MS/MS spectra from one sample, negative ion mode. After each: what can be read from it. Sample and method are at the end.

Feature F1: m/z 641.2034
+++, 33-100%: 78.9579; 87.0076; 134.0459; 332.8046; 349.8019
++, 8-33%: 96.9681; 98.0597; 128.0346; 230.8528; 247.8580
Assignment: Ion C24H37N2O18-, likely [M-H]- of C24H38N2O18; structure open. Much of the strong signal is not assigned to this ion.

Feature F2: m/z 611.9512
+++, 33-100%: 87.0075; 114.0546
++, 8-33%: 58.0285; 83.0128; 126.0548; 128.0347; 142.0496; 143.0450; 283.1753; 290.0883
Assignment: Fragments with one fitting formula: 142.0496 C6H8NO3-, 128.0347 C5H6NO3-, 114.0546 C5H8NO2-, 87.0075 C3H3O3-, 83.0128 C4H3O2-.

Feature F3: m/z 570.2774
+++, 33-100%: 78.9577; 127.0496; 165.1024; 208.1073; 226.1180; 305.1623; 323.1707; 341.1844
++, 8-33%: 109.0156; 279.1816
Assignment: Fragments with one fitting formula: 165.1024 C9H13N2O-. Ranked ion formulas (unconfirmed): C25H40N5O10- 0.09.

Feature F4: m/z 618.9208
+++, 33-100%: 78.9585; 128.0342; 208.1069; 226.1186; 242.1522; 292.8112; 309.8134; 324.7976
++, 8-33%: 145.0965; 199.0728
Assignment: Fragments with one fitting formula: 145.0965 C6H13N2O2-, 128.0342 C5H6NO3-.

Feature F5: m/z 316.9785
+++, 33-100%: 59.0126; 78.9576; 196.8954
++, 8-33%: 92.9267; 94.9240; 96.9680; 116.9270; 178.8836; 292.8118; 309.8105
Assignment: Likely inorganic or metal-containing ion. (p = 0.80).

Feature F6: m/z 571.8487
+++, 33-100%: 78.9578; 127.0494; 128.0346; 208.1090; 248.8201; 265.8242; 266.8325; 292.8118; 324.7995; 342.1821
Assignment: Likely inorganic or metal-containing ion. (p = 0.80).

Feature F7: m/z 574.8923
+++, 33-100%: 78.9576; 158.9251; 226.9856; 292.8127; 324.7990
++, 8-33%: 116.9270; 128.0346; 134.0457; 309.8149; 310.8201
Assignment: Likely inorganic or metal-containing ion. (p = 0.80).

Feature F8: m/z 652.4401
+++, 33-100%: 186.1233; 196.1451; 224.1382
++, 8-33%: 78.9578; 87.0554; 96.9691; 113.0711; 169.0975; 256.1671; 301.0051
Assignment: Fragments with one fitting formula: 113.0711 C5H9N2O-, 87.0554 C3H7N2O-.

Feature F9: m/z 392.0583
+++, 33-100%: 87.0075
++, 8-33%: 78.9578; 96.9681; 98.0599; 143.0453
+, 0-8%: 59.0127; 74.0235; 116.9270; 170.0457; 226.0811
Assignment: Fragments with one fitting formula: 143.0453 C5H7N2O3-, 87.0075 C3H3O3-, 59.0127 C2H3O2-. Ranked ion formulas (unconfirmed): C16H15ClN5O3S- 0.08.

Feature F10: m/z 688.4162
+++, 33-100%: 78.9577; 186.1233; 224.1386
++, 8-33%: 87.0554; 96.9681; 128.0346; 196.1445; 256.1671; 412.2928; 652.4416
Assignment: Fragments with one fitting formula: 128.0346 C5H6NO3-, 87.0554 C3H7N2O-.

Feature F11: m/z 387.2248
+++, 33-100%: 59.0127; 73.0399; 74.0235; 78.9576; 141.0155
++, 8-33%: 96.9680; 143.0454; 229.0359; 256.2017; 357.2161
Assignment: Best ion formula, uncertain: C17H31N4O6-. (p = 0.51).

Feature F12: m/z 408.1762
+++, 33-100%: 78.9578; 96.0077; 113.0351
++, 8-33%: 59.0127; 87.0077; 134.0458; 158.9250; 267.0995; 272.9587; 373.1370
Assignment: Mass differences fit H2O + NH3 to 373.1370. Fragments with one fitting formula: 113.0351 C4H5N2O2-, 96.0077 C4H2NO2-, 87.0077 C3H3O3-, 59.0127 C2H3O2-.

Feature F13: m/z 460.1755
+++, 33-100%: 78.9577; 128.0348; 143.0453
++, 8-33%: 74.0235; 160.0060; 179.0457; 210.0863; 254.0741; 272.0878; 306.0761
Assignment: Fragments with one fitting formula: 143.0453 C5H7N2O3-, 128.0348 C5H6NO3-, 74.0235 C2H4NO2-.

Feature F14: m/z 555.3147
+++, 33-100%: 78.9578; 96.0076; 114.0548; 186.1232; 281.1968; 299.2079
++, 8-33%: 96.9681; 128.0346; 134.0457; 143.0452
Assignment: Fragments with one fitting formula: 143.0452 C5H7N2O3-, 128.0346 C5H6NO3-, 114.0548 C5H8NO2-.

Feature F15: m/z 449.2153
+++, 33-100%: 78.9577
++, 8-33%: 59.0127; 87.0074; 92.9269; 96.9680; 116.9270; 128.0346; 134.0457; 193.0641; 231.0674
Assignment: Fragments with one fitting formula: 128.0346 C5H6NO3-, 87.0074 C3H3O3-, 59.0127 C2H3O2-.

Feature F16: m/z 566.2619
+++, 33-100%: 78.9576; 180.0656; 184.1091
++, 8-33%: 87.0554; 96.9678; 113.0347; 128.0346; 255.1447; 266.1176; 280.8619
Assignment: Fragments with one fitting formula: 128.0346 C5H6NO3-, 113.0347 C4H5N2O2-, 87.0554 C3H7N2O-.

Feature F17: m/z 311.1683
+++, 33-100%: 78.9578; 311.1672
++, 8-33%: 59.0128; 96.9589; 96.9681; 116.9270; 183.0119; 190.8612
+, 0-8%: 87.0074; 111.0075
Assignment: Best ion formula, uncertain: C17H27O3S-. This spectrum alone may not be enough to confirm it.

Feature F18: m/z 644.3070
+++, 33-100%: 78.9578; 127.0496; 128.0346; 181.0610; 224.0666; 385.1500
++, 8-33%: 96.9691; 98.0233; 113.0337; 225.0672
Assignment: Fragments with one fitting formula: 128.0346 C5H6NO3-, 127.0496 C5H7N2O2-.

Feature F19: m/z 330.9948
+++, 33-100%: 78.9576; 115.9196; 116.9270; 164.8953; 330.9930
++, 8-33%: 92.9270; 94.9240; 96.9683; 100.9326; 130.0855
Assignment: Likely inorganic or metal-containing ion. (p = 0.80).

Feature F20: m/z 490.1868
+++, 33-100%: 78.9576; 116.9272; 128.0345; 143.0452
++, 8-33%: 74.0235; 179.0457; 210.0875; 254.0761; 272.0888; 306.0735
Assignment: Fragments with one fitting formula: 143.0452 C5H7N2O3-, 128.0345 C5H6NO3-, 74.0235 C2H4NO2-.

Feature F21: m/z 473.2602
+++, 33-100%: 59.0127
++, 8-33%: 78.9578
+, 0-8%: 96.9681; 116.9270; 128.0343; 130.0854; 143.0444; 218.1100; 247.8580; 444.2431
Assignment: Fragments with one fitting formula: 143.0444 C5H7N2O3-, 128.0343 C5H6NO3-, 59.0127 C2H3O2-.

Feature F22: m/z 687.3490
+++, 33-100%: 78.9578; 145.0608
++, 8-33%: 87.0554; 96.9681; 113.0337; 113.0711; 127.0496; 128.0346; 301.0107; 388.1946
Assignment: Fragments with one fitting formula: 145.0608 C5H9N2O3-, 128.0346 C5H6NO3-, 127.0496 C5H7N2O2-, 113.0711 C5H9N2O-, 87.0554 C3H7N2O-.

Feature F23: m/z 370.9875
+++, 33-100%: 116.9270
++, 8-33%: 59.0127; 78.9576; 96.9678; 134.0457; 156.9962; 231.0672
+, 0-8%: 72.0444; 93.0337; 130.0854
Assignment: Fragments with one fitting formula: 93.0337 C6H5O-, 72.0444 C3H6NO-, 59.0127 C2H3O2-.

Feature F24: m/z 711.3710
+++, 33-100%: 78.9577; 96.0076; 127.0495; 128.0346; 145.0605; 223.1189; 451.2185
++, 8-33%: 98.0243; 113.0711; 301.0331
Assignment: Fragments with one fitting formula: 145.0605 C5H9N2O3-, 128.0346 C5H6NO3-, 113.0711 C5H9N2O-, 98.0243 C4H4NO2-, 96.0076 C4H2NO2-.

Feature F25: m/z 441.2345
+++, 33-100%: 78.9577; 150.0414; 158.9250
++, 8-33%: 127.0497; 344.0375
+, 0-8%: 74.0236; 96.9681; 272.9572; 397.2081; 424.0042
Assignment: Fragments with one fitting formula: 127.0497 C5H7N2O2-, 74.0236 C2H4NO2-.

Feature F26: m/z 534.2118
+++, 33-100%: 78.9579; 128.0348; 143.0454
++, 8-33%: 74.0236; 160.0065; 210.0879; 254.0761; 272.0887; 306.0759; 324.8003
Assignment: Fragments with one fitting formula: 143.0454 C5H7N2O3-, 128.0348 C5H6NO3-, 74.0236 C2H4NO2-.

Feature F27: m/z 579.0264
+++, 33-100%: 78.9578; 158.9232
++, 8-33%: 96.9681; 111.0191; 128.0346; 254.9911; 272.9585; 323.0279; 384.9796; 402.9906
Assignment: Mass differences fit C6H8O6 to 402.9906. Likely Uridine 5'-diphosphoglucuronic acid, O=C(O)C1OC(OP(=O)(O)OP(=O)(O)OCC2OC(n3ccc(=O)[nH]c3=O)C(O)C2O)C(O)C(O)C1O or a close isomer (C15H22N2O18P2, [M-H]-). Class: Pyrimidine nucleotides. (p = 0.86).
Ranked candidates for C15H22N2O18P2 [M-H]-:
Uridine 5'-diphosphoglucuronic acid, O=C(O)C1OC(OP(=O)(O)OP(=O)(O)OCC2OC(n3ccc(=O)[nH]c3=O)C(O)C2O)C(O)C(O)C1O (0.86)
not listed (0.14)

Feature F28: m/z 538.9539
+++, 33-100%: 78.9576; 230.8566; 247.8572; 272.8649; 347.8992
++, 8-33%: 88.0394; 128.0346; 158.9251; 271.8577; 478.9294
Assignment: Likely inorganic or metal-containing ion. (p = 0.65).

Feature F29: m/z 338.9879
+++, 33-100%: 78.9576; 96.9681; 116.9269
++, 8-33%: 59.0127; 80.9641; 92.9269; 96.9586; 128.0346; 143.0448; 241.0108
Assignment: Mass differences fit H3PO4 to 241.0108. Best ion formula, uncertain: C6H13O12P2-. This spectrum alone may not be enough to confirm it.

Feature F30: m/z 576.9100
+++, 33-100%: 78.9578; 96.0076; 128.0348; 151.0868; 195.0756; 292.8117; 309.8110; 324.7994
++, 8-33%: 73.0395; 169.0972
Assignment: Likely inorganic or metal-containing ion. A better scan would help confirm this. (p = 0.78).

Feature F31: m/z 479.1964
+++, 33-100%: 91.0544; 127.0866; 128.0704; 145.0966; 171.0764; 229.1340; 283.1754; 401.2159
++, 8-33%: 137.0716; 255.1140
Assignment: Tentatively penicilloyl polylysine, CC1(C)SC(C(NC(=O)Cc2ccccc2)C(=O)NCCCCC(N)C(=O)O)NC1C(=O)O or a related isomer (C22H32N4O6S, [M-H]-). Class: Carboxylic acids and derivatives. (p = 0.52).
Ranked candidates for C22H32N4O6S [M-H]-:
penicilloyl polylysine, CC1(C)SC(C(NC(=O)Cc2ccccc2)C(=O)NCCCCC(N)C(=O)O)NC1C(=O)O (0.42)
not listed (0.58)

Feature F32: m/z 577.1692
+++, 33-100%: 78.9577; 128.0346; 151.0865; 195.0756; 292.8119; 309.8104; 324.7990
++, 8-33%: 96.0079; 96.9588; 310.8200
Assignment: Fragments with one fitting formula: 151.0865 C8H11N2O-, 128.0346 C5H6NO3-, 96.0079 C4H2NO2-.

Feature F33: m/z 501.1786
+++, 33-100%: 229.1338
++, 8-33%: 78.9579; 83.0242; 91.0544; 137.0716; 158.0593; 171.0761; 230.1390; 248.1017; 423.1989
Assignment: Tentatively penicilloyl polylysine, CC1(C)SC(C(NC(=O)Cc2ccccc2)C(=O)NCCCCC(N)C(=O)O)NC1C(=O)O or a related isomer (C22H32N4O6S, [M+Na-2H]-). Class: Carboxylic acids and derivatives. Another ion of the same compound would help confirm this. (p = 0.50).

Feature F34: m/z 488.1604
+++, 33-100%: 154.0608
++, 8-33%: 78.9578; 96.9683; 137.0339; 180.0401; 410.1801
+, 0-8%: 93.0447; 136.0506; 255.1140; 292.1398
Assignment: Fragments with one fitting formula: 154.0608 C6H8N3O2-, 137.0339 C6H5N2O2-, 93.0447 C5H5N2-.

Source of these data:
Species named by the depositors: Rattus norvegicus
Instrument: Thermo Q Exactive HF-X Orbitrap
Method: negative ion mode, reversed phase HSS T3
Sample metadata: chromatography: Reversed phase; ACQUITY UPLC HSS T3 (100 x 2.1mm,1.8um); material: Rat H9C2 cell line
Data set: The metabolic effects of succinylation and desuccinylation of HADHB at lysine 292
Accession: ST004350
